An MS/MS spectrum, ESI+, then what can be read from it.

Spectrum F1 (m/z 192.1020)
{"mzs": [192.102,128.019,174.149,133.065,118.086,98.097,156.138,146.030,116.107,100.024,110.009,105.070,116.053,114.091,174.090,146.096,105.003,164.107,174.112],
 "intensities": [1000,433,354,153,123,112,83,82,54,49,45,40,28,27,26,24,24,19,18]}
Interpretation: Best ion formula, uncertain: C11H14NO2+. RT = 43 s

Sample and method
Source given for the study: environmental samples
MS platform: Q Exactive
Preparation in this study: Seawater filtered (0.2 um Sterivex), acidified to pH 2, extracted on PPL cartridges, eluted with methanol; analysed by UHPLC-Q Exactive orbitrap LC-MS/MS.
Setting: dark incubation experiment
Material: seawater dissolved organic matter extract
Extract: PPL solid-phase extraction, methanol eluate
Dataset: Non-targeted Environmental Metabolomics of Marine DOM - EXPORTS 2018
